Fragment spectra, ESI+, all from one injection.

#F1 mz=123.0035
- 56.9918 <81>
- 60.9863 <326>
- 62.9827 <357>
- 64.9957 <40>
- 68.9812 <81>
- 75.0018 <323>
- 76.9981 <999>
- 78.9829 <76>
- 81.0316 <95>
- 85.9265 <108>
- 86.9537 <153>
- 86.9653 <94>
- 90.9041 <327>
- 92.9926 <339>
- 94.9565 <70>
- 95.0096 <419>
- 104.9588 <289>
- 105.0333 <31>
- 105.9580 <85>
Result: Mass differences fit CO to 95.0096, CH2O to 92.9926, CH2O2 to 76.9981, C2H4O2 to 62.9827. Elutes at 23.7 min.

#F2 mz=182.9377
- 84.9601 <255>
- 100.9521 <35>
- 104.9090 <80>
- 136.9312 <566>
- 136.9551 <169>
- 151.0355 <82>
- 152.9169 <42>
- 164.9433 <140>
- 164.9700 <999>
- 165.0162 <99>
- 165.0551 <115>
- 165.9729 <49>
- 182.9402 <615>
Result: Likely inorganic or metal-containing ion. Elutes at 23.7 min.

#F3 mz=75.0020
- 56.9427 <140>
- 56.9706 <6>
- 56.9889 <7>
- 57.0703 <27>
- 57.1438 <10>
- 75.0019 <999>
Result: Likely inorganic or metal-containing ion. A better scan would help confirm this. Elutes at 24.1 min.

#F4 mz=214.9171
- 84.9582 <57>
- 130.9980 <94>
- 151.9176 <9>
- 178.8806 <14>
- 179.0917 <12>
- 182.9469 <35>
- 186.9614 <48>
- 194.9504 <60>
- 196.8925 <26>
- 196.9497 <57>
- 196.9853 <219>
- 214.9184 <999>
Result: Likely inorganic or metal-containing ion. A better scan would help confirm this. Elutes at 24.2 min.

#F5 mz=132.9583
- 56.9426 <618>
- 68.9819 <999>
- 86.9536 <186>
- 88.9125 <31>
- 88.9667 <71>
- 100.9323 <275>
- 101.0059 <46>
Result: Likely inorganic or metal-containing ion. Elutes at 24.1 min.

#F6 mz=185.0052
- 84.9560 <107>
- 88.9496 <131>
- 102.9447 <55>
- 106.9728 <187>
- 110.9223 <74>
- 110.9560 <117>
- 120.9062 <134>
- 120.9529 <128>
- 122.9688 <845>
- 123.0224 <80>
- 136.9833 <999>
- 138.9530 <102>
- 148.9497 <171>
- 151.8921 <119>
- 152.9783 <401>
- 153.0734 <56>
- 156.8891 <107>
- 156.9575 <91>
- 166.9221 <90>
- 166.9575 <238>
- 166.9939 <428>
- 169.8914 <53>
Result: Likely inorganic or metal-containing ion. Elutes at 23.9 min.

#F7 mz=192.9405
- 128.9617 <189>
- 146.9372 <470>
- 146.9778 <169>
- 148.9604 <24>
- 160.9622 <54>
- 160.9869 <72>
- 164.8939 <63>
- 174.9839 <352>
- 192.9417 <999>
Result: Likely inorganic or metal-containing ion. Elutes at 23.8 min.

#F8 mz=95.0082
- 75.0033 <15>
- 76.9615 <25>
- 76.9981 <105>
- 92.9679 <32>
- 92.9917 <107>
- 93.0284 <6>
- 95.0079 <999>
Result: Mass differences fit H2O to 76.9981, HF to 75.0033. Elutes at 24.0 min.

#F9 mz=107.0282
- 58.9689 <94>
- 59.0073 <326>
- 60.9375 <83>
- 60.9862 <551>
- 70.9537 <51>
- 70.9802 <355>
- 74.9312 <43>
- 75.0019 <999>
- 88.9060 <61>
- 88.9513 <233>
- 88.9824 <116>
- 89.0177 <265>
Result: Mass differences fit H2O to 89.0177, CH4O to 75.0019, C2H6O to 60.9862. Elutes at 23.7 min.

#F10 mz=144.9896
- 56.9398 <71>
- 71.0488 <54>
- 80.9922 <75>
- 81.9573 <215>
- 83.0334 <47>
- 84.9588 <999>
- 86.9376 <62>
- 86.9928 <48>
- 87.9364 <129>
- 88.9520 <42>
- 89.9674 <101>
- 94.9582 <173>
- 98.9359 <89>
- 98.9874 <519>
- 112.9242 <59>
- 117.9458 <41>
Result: Likely inorganic or metal-containing ion. Elutes at 24.0 min.

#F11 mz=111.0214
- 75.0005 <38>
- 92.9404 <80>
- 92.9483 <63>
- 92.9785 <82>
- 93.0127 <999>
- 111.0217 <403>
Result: Ion CH7N2O2S+, likely [M+H]+ of CH6N2O2S; structure open. A better scan would help confirm this. Elutes at 23.6 min.

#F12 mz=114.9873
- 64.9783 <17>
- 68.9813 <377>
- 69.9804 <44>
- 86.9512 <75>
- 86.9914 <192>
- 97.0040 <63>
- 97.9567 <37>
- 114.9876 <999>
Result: Likely inorganic or metal-containing ion. A better scan would help confirm this. Elutes at 23.6 min.

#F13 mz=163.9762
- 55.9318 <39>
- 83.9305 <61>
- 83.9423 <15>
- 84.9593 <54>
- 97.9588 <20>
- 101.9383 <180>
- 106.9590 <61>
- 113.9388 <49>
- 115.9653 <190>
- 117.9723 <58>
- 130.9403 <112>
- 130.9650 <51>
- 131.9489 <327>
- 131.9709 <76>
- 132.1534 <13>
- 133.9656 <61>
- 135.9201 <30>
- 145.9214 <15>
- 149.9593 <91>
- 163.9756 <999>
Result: Likely inorganic or metal-containing ion. Elutes at 23.9 min.

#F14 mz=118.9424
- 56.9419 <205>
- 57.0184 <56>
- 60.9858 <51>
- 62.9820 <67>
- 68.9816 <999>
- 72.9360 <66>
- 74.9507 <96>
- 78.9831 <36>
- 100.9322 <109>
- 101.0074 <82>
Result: Likely inorganic or metal-containing ion. Elutes at 23.9 min.

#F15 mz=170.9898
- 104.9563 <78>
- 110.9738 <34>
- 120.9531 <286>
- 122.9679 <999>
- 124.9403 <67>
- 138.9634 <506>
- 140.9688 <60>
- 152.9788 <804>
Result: Likely inorganic or metal-containing ion. Elutes at 24.0 min.

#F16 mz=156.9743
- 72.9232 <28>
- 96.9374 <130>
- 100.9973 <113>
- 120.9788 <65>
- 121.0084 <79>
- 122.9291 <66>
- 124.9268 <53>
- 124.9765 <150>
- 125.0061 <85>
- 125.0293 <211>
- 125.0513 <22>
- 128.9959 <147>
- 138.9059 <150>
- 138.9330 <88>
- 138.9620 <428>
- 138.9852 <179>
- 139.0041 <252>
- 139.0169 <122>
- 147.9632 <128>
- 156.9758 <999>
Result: Likely inorganic or metal-containing ion. A better scan would help confirm this. Elutes at 24.2 min.

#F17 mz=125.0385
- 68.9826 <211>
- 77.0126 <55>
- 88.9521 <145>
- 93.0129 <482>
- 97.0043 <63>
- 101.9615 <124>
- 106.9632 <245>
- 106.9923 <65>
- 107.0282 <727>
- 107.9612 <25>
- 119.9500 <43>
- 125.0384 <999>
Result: Likely aluminium adduct ion: AlC2H10O4+. Elutes at 23.8 min.

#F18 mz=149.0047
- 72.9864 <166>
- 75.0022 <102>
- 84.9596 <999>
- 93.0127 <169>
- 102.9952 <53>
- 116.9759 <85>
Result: Likely inorganic or metal-containing ion. Elutes at 23.6 min.

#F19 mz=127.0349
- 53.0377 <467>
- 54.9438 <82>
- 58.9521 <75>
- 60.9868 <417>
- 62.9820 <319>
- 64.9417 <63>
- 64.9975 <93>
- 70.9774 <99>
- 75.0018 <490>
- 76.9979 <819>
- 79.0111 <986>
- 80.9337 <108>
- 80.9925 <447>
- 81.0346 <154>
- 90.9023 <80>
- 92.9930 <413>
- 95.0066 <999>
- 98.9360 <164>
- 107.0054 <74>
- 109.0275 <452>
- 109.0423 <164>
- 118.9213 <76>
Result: Likely magnesium adduct ion: MgC3H7N2O2+. Elutes at 24.0 min.

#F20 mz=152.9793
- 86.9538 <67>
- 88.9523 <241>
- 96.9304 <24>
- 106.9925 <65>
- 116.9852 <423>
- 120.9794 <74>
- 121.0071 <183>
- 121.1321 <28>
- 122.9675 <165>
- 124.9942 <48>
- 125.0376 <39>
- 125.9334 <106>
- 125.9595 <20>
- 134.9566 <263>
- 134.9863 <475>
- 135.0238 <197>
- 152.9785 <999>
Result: Likely inorganic or metal-containing ion. Elutes at 23.8 min.

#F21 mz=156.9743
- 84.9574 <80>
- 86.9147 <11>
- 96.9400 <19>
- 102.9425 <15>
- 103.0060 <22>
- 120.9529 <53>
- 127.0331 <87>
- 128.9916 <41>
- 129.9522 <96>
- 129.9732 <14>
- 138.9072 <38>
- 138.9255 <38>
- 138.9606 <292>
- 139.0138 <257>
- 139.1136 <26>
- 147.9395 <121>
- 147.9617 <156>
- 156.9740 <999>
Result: Likely inorganic or metal-containing ion. A better scan would help confirm this. Elutes at 23.7 min.

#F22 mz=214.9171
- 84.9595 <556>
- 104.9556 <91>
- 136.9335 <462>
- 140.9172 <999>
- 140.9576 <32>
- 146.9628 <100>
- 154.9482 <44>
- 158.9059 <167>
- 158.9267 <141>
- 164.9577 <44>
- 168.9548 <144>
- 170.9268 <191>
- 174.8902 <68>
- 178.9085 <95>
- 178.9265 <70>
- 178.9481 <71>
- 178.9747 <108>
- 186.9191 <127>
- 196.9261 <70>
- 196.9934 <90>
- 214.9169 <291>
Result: Likely inorganic or metal-containing ion. Elutes at 23.6 min.

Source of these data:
Organism: Mus musculus
Instrument: 6545 Q-TOF LC/MS
Preparation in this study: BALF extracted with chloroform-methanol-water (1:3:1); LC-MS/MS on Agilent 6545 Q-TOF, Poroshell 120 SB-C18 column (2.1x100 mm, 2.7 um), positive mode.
Latitude and longitude as deposited: 40.00 N, 83.02 W
Treatment: LPS ARDS plus IL4 engineered EVs
Extract: chloroform-methanol-water (1:3:1)
Health: ARDS model
Material: bronchoalveolar lavage fluid
Data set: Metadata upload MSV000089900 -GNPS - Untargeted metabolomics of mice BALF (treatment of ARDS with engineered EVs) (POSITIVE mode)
